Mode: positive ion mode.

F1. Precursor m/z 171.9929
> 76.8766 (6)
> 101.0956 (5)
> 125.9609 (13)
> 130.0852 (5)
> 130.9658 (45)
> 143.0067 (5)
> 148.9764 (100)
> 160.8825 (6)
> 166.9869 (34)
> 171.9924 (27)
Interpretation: Likely inorganic or metal-containing ion. Confidence 0.80. RT = 14.8 min

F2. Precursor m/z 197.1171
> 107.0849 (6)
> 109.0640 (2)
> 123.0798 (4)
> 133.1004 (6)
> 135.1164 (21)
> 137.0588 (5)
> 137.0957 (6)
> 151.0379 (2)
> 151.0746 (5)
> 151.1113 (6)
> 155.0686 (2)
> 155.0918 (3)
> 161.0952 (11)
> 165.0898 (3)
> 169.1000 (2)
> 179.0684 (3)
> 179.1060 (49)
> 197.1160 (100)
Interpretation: Likely Loliolide, CC1(C)CC(O)CC2(C)OC(=O)C=C12 or a close isomer (C11H16O3, [M+H]+). Confidence 0.79. RT = 15.0 min.
Chance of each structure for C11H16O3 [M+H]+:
Loliolide, CC1(C)CC(O)CC2(C)OC(=O)C=C12: 0.43
none of these: 0.57
Peaks:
197.1160 C11H17O3+ (precursor)
179.1060 C11H15O2+ loss of H2O
165.0898 C10H13O2+ loss of CH4O
161.0952 C11H13O+ loss of 2 H2O
151.1113 C10H15O+ loss of CH2O2
151.0746 C9H11O2+ loss of C2H6O
137.0957 C9H13O+ loss of C2H4O2
137.0588 C8H9O2+ loss of C3H8O
135.1164 C10H15+ loss of CH2O3
133.1004 C10H13+ loss of CH2O2 + H2O
123.0798 C8H11O+ loss of C3H6O2
109.0640 C7H9O+ loss of C4H8O2
107.0849 C8H11+ loss of C3H6O3

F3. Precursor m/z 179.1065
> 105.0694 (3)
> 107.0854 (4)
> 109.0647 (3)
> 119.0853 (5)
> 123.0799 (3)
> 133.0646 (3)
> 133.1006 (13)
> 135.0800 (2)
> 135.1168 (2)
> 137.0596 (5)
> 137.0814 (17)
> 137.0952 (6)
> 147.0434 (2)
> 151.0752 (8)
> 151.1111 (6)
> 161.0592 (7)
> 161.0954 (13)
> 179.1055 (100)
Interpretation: The ion is C11H15O2+. Confidence 1.00. RT = 15.0 min.
Peaks:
179.1055 C11H15O2+ (precursor)
161.0954 C11H13O+ loss of H2O
151.1111 C10H15O+ loss of CO
151.0752 C9H11O2+ loss of C2H4
137.0952 C9H13O+ loss of C2H2O
137.0596 C8H9O2+ loss of C3H6
135.1168 C10H15+ loss of CO2
135.0800 C9H11O+ loss of C2H4O
133.1006 C10H13+ loss of CH2O2
133.0646 C9H9O+ loss of C2H6O
123.0799 C8H11O+ loss of C3H4O
119.0853 C9H11+ loss of C2H4O2
109.0647 C7H9O+ loss of C4H6O
107.0854 C8H11+ loss of C3H4O2
105.0694 C8H9+ loss of C3H6O2

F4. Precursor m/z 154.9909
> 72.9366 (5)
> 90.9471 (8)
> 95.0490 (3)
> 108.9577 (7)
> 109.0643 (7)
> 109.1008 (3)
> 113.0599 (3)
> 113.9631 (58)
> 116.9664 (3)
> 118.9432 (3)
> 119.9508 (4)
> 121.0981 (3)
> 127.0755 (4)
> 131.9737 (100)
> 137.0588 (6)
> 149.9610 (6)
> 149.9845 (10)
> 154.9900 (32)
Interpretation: Likely inorganic or metal-containing ion. Confidence 0.80. RT = 14.5 min

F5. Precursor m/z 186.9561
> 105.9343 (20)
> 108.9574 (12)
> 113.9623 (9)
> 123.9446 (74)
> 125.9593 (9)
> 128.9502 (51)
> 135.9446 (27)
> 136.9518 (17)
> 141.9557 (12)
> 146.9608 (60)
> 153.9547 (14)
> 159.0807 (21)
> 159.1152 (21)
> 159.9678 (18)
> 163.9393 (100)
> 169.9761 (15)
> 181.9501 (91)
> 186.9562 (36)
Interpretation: Likely inorganic or metal-containing ion. Confidence 0.80. RT = 14.7 min

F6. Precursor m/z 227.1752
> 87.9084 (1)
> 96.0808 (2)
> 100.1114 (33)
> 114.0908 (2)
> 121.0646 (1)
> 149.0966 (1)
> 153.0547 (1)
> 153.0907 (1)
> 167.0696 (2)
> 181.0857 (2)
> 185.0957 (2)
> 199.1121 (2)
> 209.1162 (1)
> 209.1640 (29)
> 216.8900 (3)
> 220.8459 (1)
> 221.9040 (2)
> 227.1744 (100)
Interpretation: Ion C12H23N2O2+, likely [M+H]+ of C12H22N2O2; structure open. This scan alone may not settle the call. Confidence 0.78. RT = 14.8 min.
Peaks:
227.1744 C12H23N2O2+ (precursor)
209.1640 C12H21N2O+ loss of H2O
153.0907 C9H13O2+ loss of C3H10N2
114.0908 C6H12NO+
100.1114 C6H14N+
96.0808 C6H10N+

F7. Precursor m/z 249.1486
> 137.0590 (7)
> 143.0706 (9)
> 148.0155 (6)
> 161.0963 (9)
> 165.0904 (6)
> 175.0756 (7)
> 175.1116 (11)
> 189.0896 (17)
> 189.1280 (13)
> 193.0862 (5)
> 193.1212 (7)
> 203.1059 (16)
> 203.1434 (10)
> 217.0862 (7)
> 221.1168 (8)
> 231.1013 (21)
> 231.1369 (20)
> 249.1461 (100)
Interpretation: Ion C15H21O3+, likely [M+H]+ of C15H20O3; structure open. RT = 15.1 min

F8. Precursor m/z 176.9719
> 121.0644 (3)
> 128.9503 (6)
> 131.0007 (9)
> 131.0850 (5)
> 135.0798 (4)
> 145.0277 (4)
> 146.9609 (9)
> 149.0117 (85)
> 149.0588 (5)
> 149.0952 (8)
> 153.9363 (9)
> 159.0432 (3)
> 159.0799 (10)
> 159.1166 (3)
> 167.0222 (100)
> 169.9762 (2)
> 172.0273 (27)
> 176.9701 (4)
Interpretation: Likely metal adduct ion. Confidence 0.77. RT = 14.7 min

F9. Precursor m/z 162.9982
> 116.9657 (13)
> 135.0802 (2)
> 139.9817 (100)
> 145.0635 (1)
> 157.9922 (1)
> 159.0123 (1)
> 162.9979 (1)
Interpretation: Likely inorganic or metal-containing ion. This scan alone may not settle the call. Confidence 0.78. RT = 14.3 min

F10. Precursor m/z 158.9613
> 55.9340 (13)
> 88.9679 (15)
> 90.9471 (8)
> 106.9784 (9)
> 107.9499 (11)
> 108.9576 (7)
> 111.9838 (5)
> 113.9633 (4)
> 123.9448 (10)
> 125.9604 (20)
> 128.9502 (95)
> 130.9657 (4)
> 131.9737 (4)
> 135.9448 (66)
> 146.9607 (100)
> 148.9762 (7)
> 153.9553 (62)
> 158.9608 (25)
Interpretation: Likely inorganic or metal-containing ion. Confidence 0.80. RT = 14.8 min

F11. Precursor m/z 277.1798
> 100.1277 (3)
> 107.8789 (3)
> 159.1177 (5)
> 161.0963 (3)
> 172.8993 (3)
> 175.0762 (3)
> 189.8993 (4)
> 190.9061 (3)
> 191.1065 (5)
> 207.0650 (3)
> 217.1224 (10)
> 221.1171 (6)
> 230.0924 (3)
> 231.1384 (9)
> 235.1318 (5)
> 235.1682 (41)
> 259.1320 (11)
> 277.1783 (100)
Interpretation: Best ion formula, uncertain: C17H25O3+. Confidence 0.81. RT = 15.1 min.
Chance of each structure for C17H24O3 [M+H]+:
3,3-dimethyl-5,6-dipropoxy-2H-inden-1-one, CCCOc1cc2c(cc1OCCC)C(C)(C)CC2=O: 0.08
C=CC1CCC(C)c2c(OC)c(OC)c(C)c(OC)c21: 0.03
none of these: 0.89
Peaks:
277.1783 C17H25O3+ (precursor)
235.1682 C15H23O2+ loss of C2H2O
235.1318 C14H19O3+ loss of C3H6
221.1171 C13H17O3+ loss of C4H8
191.1065 C12H15O2+ loss of C5H10O
161.0963 C11H13O+

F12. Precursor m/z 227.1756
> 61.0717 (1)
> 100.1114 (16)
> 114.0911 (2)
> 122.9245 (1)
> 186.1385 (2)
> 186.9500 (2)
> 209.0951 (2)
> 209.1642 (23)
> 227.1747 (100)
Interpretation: Ion C12H23N2O2+, likely [M+H]+ of C12H22N2O2; structure open. Confidence 0.89. RT = 15.5 min.
Chance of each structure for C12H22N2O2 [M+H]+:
1,8-diazacyclotetradeca-7,14-diene-7,14-diol, OC1=NCCCCCC(O)=NCCCCC1: 0.42
1,8-diazacyclotetradecane-2,7-dione, O=C1CCCCC(=O)NCCCCCCN1: 0.11
6-(3,4,5,6-tetrahydro-2H-azepin-7-ylamino)hexanoic acid, O=C(O)CCCCCNC1=NCCCCC1: 0.06
none of these: 0.41
Peaks:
227.1747 C12H23N2O2+ (precursor)
209.1642 C12H21N2O+ loss of H2O
114.0911 C6H12NO+
100.1114 C6H14N+

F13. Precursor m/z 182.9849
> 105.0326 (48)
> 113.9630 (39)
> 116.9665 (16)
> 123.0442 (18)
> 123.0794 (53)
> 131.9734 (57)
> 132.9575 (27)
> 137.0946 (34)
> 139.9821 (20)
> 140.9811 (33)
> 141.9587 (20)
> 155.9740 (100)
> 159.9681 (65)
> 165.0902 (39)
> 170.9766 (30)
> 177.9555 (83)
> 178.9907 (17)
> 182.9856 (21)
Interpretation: Likely inorganic or metal-containing ion. Confidence 0.80. RT = 14.9 min

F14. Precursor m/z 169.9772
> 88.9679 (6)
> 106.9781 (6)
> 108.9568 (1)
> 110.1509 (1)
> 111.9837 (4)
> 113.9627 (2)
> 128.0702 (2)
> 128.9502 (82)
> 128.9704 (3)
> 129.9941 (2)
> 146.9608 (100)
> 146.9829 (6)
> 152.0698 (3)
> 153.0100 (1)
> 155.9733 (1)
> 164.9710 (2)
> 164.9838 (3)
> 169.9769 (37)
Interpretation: Likely inorganic or metal-containing ion. Confidence 0.80. RT = 14.3 min

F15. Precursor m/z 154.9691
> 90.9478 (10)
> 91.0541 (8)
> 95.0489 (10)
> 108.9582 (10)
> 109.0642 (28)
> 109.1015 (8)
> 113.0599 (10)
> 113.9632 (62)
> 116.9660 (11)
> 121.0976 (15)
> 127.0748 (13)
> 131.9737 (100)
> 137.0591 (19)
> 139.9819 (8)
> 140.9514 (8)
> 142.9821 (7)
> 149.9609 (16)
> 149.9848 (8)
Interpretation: Likely inorganic or metal-containing ion. Confidence 0.80. RT = 14.9 min

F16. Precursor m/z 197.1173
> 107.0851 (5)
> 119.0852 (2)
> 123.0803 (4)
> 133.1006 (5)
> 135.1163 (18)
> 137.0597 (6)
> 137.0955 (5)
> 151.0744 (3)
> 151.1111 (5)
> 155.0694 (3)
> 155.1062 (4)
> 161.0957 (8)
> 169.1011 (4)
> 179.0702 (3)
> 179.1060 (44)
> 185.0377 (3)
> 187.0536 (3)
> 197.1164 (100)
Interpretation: Tentatively Loliolide, CC1(C)CC(O)CC2(C)OC(=O)C=C12 (C11H16O3, [M+H]+). Likely class: Benzofurans. Confidence 0.57. RT = 14.4 min.
Chance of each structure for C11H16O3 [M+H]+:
Loliolide, CC1(C)CC(O)CC2(C)OC(=O)C=C12: 0.57
none of these: 0.43
Peaks:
197.1164 C11H17O3+ (precursor)
179.1060 C11H15O2+ loss of H2O
161.0957 C11H13O+ loss of 2 H2O
155.1062 C9H15O2+ loss of C2H2O
155.0694 C8H11O3+ loss of C3H6
151.1111 C10H15O+ loss of CH2O2
151.0744 C9H11O2+ loss of C2H6O
137.0955 C9H13O+ loss of C2H4O2
137.0597 C8H9O2+ loss of C3H8O
135.1163 C10H15+ loss of CH2O3
133.1006 C10H13+ loss of CH2O2 + H2O
123.0803 C8H11O+ loss of C3H6O2
119.0852 C9H11+ loss of C2H6O3
107.0851 C8H11+ loss of C3H6O3

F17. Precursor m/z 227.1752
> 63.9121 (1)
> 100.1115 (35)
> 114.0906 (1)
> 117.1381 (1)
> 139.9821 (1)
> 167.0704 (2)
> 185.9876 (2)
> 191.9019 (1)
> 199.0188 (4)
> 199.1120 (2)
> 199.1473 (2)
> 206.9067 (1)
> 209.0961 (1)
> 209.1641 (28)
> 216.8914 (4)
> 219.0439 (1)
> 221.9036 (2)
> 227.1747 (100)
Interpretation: The ion is C12H23N2O2+. This scan alone may not settle the call. Confidence 0.96. RT = 14.4 min.
Peaks:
227.1747 C12H23N2O2+ (precursor)
209.1641 C12H21N2O+ loss of H2O
100.1115 C6H14N+

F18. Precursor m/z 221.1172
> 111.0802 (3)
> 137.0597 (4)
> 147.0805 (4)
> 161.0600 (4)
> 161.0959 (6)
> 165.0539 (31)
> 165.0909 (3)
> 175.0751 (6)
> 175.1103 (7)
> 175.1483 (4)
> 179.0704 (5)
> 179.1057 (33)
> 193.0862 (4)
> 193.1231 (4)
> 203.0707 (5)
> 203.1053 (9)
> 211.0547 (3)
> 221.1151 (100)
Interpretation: Ion C13H17O3+, likely [M+H]+ of C13H16O3; structure open. Confidence 0.77. RT = 15.9 min.
Peaks:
221.1151 C13H17O3+ (precursor)
203.1053 C13H15O2+ loss of H2O
179.1057 C11H15O2+ loss of C2H2O
175.1103 C12H15O+ loss of CH2O2
175.0751 C11H11O2+ loss of C2H6O
165.0909 C10H13O2+ loss of C3H4O
165.0539 C9H9O3+ loss of C4H8
161.0959 C11H13O+ loss of C2H4O2
147.0805 C10H11O+ loss of C3H6O2
137.0597 C8H9O2+ loss of C5H8O
111.0802 C7H11O+

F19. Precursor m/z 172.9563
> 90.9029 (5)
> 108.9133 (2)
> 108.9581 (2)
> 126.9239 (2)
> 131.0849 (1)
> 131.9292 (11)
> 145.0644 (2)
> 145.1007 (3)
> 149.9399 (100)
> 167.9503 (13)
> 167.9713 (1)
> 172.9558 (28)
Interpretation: Likely inorganic or metal-containing ion. Confidence 0.80. RT = 14.4 min

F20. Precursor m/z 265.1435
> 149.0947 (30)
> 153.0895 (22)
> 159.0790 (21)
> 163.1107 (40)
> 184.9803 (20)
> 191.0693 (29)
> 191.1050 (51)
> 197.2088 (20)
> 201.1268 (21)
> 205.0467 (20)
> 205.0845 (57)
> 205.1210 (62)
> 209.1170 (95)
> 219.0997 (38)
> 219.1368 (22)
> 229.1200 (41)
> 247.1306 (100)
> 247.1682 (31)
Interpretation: Ion C15H21O4+, likely [M+H]+ of C15H20O4; structure open. Confidence 0.92. RT = 15.1 min.
Peaks:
219.1368 C14H19O2+ loss of CH2O2
219.0997 C13H15O3+ loss of C2H6O
209.1170 C12H17O3+ loss of C3H4O
205.1210 C13H17O2+ loss of C2H4O2
205.0845 C12H13O3+ loss of C3H8O
201.1268 C14H17O+ loss of CH2O2 + H2O
191.1050 C12H15O2+ loss of C3H6O2
191.0693 C11H11O3+ loss of C4H10O
163.1107 C11H15O+
159.0790 C11H11O+
153.0895 C9H13O2+
149.0947 C10H13O+

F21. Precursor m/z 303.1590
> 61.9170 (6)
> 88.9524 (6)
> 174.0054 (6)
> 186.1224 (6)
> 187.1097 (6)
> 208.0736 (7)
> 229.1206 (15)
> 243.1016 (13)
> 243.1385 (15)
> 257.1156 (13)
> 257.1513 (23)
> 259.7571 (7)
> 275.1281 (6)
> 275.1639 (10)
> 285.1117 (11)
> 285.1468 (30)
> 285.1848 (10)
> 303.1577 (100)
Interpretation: The ion is C18H23O4+. RT = 15.9 min

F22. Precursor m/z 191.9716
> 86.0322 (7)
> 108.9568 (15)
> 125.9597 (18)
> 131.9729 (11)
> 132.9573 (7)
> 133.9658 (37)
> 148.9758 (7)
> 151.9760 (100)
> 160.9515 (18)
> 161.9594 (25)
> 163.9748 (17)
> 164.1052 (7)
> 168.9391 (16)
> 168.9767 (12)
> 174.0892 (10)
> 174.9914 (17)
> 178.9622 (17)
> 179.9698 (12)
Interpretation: Likely inorganic or metal-containing ion. Confidence 0.80. RT = 14.7 min

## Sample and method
Source given for the study: environmental samples
Instrument: LTQ Orbitrap Elite
Site: Imperial Beach
Extract: PPL solid-phase extraction
Material: seawater or river water
Setting: surf zone
Method: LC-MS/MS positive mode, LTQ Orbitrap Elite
Latitude and longitude as deposited: 32.58 N, 117.13 W
Dataset: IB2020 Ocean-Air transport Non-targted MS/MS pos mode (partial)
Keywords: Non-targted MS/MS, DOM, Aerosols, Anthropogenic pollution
